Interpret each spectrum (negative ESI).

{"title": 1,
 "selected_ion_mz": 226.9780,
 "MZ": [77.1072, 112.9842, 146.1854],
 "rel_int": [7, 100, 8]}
Likely inorganic or metal-containing ion. A better scan would help confirm this. It comes off at 4.2 min. Collision energy 21.5.

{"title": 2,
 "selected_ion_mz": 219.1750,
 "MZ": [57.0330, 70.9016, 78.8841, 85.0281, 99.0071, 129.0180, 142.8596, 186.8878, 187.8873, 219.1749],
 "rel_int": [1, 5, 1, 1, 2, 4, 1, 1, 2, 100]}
Tentative composition C15H23O-. A better scan would help confirm this. It comes off at 4.2 min. Collision energy 21.5.

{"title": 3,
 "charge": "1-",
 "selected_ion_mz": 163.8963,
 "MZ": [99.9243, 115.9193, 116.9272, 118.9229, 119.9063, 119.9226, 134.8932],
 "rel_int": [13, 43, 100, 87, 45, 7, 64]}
Likely inorganic or metal-containing ion. It comes off at 4.2 min. Collision energy 21.5.

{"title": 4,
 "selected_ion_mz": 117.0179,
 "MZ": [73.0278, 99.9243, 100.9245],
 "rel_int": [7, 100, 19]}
Likely inorganic or metal-containing ion. The spectrum may be mixed. It comes off at 4.2 min. Collision energy 21.5.

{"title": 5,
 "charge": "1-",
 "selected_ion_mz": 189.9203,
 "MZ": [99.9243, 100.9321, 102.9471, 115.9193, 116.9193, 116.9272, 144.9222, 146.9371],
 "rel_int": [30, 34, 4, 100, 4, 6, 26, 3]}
Likely inorganic or metal-containing ion. It comes off at 4.2 min. Collision energy 21.5.

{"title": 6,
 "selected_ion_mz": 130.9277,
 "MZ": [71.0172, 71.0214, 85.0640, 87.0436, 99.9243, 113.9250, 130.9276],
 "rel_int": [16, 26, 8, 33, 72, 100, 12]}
Likely inorganic or metal-containing ion. The spectrum may be mixed. It comes off at 4.2 min. Collision energy 21.5.

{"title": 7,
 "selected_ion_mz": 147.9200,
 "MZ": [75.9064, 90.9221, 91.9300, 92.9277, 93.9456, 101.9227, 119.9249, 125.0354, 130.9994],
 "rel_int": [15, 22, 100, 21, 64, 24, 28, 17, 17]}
Likely inorganic or metal-containing ion. It comes off at 4.2 min. Collision energy 21.5.

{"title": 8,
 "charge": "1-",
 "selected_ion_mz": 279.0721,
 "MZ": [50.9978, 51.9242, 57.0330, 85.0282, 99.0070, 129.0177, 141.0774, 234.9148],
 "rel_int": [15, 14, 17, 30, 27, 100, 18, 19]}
Tentative composition C10H15O9-. A better scan would help confirm this. Some main peaks are unassigned, so the spectrum may be mixed. It comes off at 4.2 min. Collision energy 21.5.

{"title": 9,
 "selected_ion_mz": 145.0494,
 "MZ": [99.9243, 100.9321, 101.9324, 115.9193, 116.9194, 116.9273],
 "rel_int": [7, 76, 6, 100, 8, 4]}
Likely inorganic or metal-containing ion. The spectrum may be mixed. It comes off at 4.2 min. Collision energy 21.5.

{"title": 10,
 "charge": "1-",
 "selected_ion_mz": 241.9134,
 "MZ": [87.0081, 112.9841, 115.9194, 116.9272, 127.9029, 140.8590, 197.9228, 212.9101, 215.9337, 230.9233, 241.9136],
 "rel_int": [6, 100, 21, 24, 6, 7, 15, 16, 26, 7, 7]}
Likely inorganic or metal-containing ion. It comes off at 4.2 min. Collision energy 21.5.

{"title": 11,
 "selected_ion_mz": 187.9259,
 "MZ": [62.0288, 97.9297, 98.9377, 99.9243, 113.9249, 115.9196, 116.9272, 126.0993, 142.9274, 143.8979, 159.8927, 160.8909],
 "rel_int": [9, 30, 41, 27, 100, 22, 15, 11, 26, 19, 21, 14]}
Likely inorganic or metal-containing ion. It comes off at 4.3 min. Collision energy 21.5.

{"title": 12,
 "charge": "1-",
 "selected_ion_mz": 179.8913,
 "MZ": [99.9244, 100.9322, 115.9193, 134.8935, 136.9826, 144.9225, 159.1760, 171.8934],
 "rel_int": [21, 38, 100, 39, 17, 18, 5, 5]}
Likely inorganic or metal-containing ion. It comes off at 4.3 min. Collision energy 21.5.

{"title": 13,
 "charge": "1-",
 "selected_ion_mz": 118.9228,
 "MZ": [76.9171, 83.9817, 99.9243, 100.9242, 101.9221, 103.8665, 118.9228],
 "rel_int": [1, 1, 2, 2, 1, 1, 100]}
Likely inorganic or metal-containing ion. It comes off at 4.3 min. Collision energy 21.5.

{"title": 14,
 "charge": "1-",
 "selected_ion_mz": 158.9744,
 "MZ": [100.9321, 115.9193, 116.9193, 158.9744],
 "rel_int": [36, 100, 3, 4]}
Likely inorganic or metal-containing ion. It comes off at 4.3 min. Collision energy 21.5.

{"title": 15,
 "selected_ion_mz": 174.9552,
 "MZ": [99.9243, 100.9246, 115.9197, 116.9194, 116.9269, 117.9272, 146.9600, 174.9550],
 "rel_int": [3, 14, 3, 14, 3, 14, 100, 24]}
Likely inorganic or metal-containing ion. It comes off at 4.3 min. Collision energy 21.5.

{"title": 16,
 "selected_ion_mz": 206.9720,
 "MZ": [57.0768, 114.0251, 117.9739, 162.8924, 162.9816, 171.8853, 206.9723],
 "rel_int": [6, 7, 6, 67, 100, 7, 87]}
Likely inorganic or metal-containing ion. A better scan would help confirm this. It comes off at 4.3 min. Collision energy 21.5.

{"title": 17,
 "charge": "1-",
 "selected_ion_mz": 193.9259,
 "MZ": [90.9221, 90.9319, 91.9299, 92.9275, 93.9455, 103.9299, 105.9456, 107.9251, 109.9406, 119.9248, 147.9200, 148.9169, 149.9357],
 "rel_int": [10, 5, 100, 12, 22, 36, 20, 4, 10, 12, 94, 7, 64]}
Likely inorganic or metal-containing ion. It comes off at 4.3 min. Collision energy 21.5.

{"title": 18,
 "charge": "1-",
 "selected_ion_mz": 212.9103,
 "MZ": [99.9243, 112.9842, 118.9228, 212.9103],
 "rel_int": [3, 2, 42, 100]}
Likely inorganic or metal-containing ion. It comes off at 4.3 min. Collision energy 21.5.

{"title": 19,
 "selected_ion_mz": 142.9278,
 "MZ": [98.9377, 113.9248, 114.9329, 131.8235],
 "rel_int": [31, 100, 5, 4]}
Likely inorganic or metal-containing ion. A better scan would help confirm this. It comes off at 4.3 min. Collision energy 21.5.

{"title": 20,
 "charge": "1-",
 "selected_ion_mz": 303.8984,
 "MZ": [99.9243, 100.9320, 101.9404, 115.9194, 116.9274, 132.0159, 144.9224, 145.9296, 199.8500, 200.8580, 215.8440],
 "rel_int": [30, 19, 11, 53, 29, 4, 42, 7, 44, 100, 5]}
Likely inorganic or metal-containing ion. It comes off at 4.3 min. Collision energy 21.5.

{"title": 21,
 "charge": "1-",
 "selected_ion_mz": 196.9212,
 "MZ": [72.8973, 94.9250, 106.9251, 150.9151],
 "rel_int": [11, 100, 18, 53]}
Likely inorganic or metal-containing ion. A better scan would help confirm this. It comes off at 4.3 min. Collision energy 21.5.

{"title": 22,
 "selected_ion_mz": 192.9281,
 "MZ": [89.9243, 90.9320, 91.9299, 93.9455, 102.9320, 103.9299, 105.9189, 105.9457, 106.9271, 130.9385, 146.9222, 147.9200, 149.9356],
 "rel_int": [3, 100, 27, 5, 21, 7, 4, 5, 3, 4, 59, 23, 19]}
Likely inorganic or metal-containing ion. It comes off at 4.3 min. Collision energy 21.5.

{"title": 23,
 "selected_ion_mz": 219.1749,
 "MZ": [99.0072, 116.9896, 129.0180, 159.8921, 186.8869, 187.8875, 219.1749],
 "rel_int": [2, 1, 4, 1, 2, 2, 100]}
Likely inorganic or metal-containing ion. A better scan would help confirm this. It comes off at 4.4 min. Collision energy 21.5.

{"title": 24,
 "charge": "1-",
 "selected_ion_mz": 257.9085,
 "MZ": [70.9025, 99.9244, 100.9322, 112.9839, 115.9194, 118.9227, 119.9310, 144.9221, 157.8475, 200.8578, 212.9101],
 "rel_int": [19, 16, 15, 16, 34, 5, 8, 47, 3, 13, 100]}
Likely inorganic or metal-containing ion. It comes off at 4.4 min. Collision energy 21.5.

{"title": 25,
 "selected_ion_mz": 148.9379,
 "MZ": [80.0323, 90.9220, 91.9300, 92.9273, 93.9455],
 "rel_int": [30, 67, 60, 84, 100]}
Likely inorganic or metal-containing ion. The spectrum may be mixed. It comes off at 4.4 min. Collision energy 21.5.

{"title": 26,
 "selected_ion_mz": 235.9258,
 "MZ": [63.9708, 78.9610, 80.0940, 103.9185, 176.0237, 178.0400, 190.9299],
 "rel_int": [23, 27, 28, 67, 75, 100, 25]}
Likely inorganic or metal-containing ion. A better scan would help confirm this. It comes off at 4.4 min. Collision energy 21.5.

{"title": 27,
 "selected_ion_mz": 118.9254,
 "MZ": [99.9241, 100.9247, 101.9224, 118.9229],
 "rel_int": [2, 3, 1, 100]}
Likely inorganic or metal-containing ion. It comes off at 4.4 min. Collision energy 21.5.

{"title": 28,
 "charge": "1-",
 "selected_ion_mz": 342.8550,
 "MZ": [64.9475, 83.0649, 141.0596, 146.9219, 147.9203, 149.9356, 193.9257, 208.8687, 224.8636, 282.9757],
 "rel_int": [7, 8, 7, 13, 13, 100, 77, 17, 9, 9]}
Likely inorganic or metal-containing ion. It comes off at 4.4 min. Collision energy 21.5.

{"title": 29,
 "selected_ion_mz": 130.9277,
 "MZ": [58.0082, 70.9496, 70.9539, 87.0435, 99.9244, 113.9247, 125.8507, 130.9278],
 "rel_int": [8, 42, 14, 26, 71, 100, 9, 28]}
Likely inorganic or metal-containing ion. It comes off at 4.4 min. Collision energy 21.5.

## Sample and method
Organism or sample type: Solanum lycopersicum
Mass spectrometer: Thermo Q Exactive Plus Orbitrap
Preparation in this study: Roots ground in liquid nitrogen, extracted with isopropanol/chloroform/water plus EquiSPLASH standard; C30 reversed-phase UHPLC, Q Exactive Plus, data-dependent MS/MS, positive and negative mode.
Material: roots
Method: C30 reversed phase, negative mode
Strain: Moneymaker
Treatment: hypoxia (48 h waterlogging)
Extract: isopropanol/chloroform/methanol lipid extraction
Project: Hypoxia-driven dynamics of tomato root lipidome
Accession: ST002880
